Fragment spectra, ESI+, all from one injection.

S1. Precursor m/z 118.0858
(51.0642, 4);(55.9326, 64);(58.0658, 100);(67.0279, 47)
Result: Ion formula probably C5H12NO2+. Much of the strong signal is not assigned to this ion. Retention time: 0.0 min.

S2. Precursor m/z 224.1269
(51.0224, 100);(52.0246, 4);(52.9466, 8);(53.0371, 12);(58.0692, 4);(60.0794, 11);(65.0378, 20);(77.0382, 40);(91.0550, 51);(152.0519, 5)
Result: The ion is C12H18NO3+. A better scan would help confirm this. Confidence 0.98. Retention time: 0.2 min.
Fragment ions: 51.0224 C4H3+ | 53.0371 C4H5+ | 60.0794 C3H10N+ | 65.0378 C5H5+ | 77.0382 C6H5+ | 91.0550 C7H7+

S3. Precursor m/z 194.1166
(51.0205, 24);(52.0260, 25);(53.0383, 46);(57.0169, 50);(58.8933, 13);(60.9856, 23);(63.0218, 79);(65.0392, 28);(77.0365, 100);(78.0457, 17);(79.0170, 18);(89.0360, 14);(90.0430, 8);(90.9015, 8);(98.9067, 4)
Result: The ion is C11H16NO2+. Much of the strong signal is not assigned to this ion. Retention time: 0.3 min.

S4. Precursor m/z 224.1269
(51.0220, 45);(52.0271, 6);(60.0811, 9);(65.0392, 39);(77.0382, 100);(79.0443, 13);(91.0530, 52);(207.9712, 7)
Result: The ion is C12H18NO3+. A better scan would help confirm this. Confidence 0.95. Retention time: 0.3 min.
Fragment ions: 51.0220 C4H3+ | 60.0811 C3H10N+ | 65.0392 C5H5+ | 77.0382 C6H5+ | 91.0530 C7H7+

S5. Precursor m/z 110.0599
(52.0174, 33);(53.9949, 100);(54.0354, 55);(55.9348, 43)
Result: Ion formula probably C6H8NO+. Much of the strong signal is not assigned to this ion. Retention time: 0.4 min.

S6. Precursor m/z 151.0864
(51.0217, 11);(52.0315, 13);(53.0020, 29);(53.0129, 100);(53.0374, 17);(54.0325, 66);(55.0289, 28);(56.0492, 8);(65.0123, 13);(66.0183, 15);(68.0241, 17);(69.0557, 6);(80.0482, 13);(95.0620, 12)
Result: Ion formula probably C8H11N2O+. Confidence 0.61. Retention time: 0.4 min.
Fragment ions: 51.0217 C4H3+ | 53.0020 C3HO+ | 53.0129 C2HN2+ | 53.0374 C4H5+ | 54.0325 C3H4N+ | 55.0289 C2H3N2+ | 56.0492 C3H6N+ | 65.0123 C3HN2+ | 80.0482 C5H6N+

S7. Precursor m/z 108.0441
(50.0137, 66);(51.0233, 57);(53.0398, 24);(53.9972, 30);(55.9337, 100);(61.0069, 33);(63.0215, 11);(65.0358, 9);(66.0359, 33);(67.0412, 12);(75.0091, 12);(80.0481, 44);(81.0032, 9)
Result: C6H6NO+; most likely C6H5NO as [M+H]+. No structure assigned. Confidence 0.81. Retention time: 0.4 min.
Fragment ions: 51.0233 C4H3+ | 53.0398 C4H5+ | 53.9972 C2NO+ | 63.0215 C5H3+ | 80.0481 C5H6N+
Chance of each structure for C6H5NO [M+H]+: Pyridine-3-carbaldehyde, O=Cc1cccnc1: 0.17 | other: 0.83

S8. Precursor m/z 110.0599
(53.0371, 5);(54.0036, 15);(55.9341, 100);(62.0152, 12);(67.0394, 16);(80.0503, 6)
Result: Ion formula probably C6H8NO+. Much of the strong signal is not assigned to this ion. Retention time: 0.5 min.

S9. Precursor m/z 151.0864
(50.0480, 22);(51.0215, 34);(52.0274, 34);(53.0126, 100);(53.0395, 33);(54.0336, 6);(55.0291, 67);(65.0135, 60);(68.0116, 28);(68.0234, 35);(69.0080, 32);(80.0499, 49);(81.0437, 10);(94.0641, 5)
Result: Ion formula probably C8H11N2O+. Confidence 0.61. Retention time: 0.5 min.
Fragment ions: 51.0215 C4H3+ | 53.0126 C2HN2+ | 53.0395 C4H5+ | 55.0291 C2H3N2+ | 65.0135 C3HN2+ | 68.0116 C3H2NO+ | 69.0080 C2HN2O+ | 80.0499 C5H6N+ | 81.0437 C4H5N2+ | 94.0641 C6H8N+

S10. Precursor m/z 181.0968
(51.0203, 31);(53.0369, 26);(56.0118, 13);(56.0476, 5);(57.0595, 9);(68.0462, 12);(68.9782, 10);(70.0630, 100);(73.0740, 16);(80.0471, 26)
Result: The ion is C9H13N2O2+. A better scan would help confirm this. Much of the strong signal is not assigned to this ion. Retention time: 0.6 min.

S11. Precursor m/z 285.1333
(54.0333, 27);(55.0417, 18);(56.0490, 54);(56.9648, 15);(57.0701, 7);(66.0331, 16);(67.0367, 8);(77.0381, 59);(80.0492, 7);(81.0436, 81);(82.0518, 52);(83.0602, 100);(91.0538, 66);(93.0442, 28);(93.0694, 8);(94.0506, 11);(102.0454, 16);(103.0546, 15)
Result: Fragments with one fitting formula: 103.0546 C8H7+, 83.0602 C4H7N2+, 57.0701 C4H9+, 56.0490 C3H6N+, 54.0333 C3H4N+. Tentative formulas, best first: C15H17N4O2+ 0.34. Retention time: 0.7 min.

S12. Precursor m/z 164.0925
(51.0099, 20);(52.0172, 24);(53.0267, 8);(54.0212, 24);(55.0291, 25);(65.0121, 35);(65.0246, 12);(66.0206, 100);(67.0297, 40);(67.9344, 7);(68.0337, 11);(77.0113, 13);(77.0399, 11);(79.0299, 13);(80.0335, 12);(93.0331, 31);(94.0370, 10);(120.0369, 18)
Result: Tentatively 6-dimethylaminopurine, CN(C)c1ncnc2nc[nH]c12 (C7H9N5, [M+H]+). Confidence 0.54. Retention time: 0.7 min.
Fragment ions: 52.0172 C3H2N+ | 55.0291 C2H3N2+ | 65.0121 C3HN2+ | 67.0297 C3H3N2+ | 79.0299 C4H3N2+
Chance of each structure for C7H9N5 [M+H]+: 6-dimethylaminopurine, CN(C)c1ncnc2nc[nH]c12: 0.54 | N,N-dimethylpurin-4-amine, CN(C)C12N=CN=CC1=NC=N2: 0.03 | other: 0.43

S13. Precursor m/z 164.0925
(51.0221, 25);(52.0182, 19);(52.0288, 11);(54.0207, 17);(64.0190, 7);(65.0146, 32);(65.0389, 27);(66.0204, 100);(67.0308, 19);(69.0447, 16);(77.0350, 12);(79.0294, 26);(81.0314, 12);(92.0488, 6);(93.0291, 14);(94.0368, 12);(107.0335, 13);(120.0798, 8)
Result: Tentatively 6-dimethylaminopurine, CN(C)c1ncnc2nc[nH]c12 (C7H9N5, [M+H]+). Confidence 0.54. Retention time: 0.7 min.
Fragment ions: 51.0221 C4H3+ | 52.0182 C3H2N+ | 64.0190 C4H2N+ | 65.0146 C3HN2+ | 69.0447 C3H5N2+ | 79.0294 C4H3N2+ | 107.0335 C4H3N4+
Chance of each structure for C7H9N5 [M+H]+: 6-dimethylaminopurine, CN(C)c1ncnc2nc[nH]c12: 0.54 | other: 0.46

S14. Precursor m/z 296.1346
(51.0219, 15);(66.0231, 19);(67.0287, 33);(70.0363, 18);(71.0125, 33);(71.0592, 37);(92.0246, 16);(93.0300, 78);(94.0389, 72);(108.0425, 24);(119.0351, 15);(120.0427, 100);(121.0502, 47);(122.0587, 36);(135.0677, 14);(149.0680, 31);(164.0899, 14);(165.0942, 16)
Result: [M+H]+ of C12H17N5O4, probably N6,N6-Dimethyladenosine, CN(C)c1ncnc2c1ncn2C1OC(CO)C(O)C1O. Confidence 0.75. Retention time: 0.7 min.
Fragment ions: 51.0219 C4H3+ | 67.0287 C3H3N2+ | 71.0125 C3H3O2+ | 71.0592 C3H7N2+ | 92.0246 C4H2N3+ | 94.0389 C4H4N3+ | 122.0587 C7H8NO+
Chance of each structure for C12H17N5O4 [M+H]+: N6,N6-Dimethyladenosine, CN(C)c1ncnc2c1ncn2C1OC(CO)C(O)C1O: 0.75 | other: 0.25

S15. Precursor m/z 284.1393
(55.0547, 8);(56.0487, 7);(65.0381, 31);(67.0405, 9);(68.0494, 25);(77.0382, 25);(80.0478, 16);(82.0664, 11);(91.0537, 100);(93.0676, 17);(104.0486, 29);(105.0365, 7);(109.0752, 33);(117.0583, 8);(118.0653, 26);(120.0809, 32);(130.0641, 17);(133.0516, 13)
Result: C16H18N3O2+; most likely C16H17N3O2 as [M+H]+. No structure assigned. Confidence 0.79. Retention time: 0.7 min.
Fragment ions: 55.0547 C4H7+ | 56.0487 C3H6N+ | 65.0381 C5H5+ | 68.0494 C4H6N+ | 77.0382 C6H5+ | 80.0478 C5H6N+ | 82.0664 C5H8N+ | 91.0537 C7H7+ | 104.0486 C7H6N+ | 109.0752 C6H9N2+ | 118.0653 C8H8N+ | 120.0809 C8H10N+ | 130.0641 C9H8N+

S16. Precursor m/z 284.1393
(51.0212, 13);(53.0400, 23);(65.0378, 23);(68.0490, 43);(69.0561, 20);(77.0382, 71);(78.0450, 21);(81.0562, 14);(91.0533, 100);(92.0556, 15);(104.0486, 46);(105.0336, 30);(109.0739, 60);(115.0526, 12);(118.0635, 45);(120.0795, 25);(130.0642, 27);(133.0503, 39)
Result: C16H18N3O2+; most likely C16H17N3O2 as [M+H]+. No structure assigned. Confidence 0.79. Retention time: 0.7 min.
Fragment ions: 51.0212 C4H3+ | 53.0400 C4H5+ | 65.0378 C5H5+ | 68.0490 C4H6N+ | 77.0382 C6H5+ | 91.0533 C7H7+ | 104.0486 C7H6N+ | 105.0336 C7H5O+ | 115.0526 C9H7+ | 118.0635 C8H8N+ | 120.0795 C8H10N+ | 130.0642 C9H8N+

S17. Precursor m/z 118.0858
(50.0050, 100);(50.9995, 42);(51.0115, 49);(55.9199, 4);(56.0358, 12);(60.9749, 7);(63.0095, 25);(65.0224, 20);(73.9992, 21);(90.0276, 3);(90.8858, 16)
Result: Ion formula probably C5H12NO2+. Much of the strong signal is not assigned to this ion. Retention time: 0.8 min.

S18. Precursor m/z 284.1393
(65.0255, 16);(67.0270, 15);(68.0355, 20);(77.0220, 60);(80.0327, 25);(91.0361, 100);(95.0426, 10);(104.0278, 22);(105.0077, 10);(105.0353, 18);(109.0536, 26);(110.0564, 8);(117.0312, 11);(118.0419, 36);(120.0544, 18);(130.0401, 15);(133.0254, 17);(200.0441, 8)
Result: C16H18N3O2+; most likely C16H17N3O2 as [M+H]+. No structure assigned. A better scan would help confirm this. Confidence 0.75. Retention time: 0.8 min.
Fragment ions: 120.0544 C6H6N3+ | 130.0401 C7H4N3+ | 200.0441 C10H6N3O2+

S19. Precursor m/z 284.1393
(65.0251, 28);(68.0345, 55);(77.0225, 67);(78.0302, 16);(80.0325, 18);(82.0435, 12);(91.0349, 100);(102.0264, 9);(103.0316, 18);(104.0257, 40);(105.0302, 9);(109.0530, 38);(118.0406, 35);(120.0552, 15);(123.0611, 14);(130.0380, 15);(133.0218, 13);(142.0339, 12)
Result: C16H18N3O2+; most likely C16H17N3O2 as [M+H]+. No structure assigned. A better scan would help confirm this. Confidence 0.75. Retention time: 0.8 min.
Fragment ions: 118.0406 C6H4N3+ | 120.0552 C6H6N3+ | 130.0380 C7H4N3+

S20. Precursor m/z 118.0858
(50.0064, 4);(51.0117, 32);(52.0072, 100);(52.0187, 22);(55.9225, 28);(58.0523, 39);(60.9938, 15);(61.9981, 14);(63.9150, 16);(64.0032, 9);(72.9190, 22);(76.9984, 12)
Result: Ion formula probably C5H12NO2+. A better scan would help confirm this. Much of the strong signal is not assigned to this ion. Retention time: 0.8 min.

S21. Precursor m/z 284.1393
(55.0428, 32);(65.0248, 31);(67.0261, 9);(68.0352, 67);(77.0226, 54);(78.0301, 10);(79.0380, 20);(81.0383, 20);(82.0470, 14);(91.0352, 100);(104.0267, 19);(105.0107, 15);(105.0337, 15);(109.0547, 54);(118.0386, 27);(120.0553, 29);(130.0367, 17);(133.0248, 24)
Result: C16H18N3O2+; most likely C16H17N3O2 as [M+H]+. No structure assigned. A better scan would help confirm this. Confidence 0.75. Retention time: 0.8 min.
Fragment ions: 105.0337 C7H5O+ | 118.0386 C6H4N3+ | 120.0553 C6H6N3+

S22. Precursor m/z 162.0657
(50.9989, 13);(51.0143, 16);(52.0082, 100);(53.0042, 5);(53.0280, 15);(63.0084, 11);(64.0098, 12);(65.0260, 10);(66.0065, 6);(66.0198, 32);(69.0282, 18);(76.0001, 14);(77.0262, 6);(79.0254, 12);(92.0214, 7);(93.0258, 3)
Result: Ion formula probably C8H8N3O+. A better scan would help confirm this. Much of the strong signal is not assigned to this ion. Retention time: 0.8 min.

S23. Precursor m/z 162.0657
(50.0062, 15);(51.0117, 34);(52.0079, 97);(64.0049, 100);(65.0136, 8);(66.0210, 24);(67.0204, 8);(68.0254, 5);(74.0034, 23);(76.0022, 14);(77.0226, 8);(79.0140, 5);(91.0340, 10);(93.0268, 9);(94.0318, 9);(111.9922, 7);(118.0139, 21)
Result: C8H8N3O+; most likely C8H7N3O as [M+H]+. No structure assigned. A better scan would help confirm this. Confidence 0.82. Retention time: 0.8 min.
Fragment ions: 65.0136 C3HN2+

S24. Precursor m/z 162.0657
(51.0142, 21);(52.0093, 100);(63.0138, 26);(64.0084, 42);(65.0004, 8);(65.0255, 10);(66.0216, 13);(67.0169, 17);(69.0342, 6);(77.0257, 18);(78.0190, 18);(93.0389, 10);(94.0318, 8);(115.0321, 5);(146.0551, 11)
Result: Ion formula probably C8H8N3O+. A better scan would help confirm this. Much of the strong signal is not assigned to this ion. Retention time: 0.8 min.

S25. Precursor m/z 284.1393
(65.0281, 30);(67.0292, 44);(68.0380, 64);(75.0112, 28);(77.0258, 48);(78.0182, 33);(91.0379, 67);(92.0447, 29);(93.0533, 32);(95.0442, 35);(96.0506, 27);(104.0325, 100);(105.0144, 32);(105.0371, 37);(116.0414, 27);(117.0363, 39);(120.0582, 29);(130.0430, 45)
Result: The ion is C16H18N3O2+. A better scan would help confirm this. Much of the strong signal is not assigned to this ion. Retention time: 0.8 min.

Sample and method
Source: Antarctic bacteria
Mass spectrometer: Agilent QTOF
Sample metadata: medium: M2; treatment: lipopolysaccharide (LPS)
Dataset: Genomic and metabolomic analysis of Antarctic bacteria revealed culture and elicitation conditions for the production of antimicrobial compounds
Tags: Metabolome, Antarctic, Bacteria
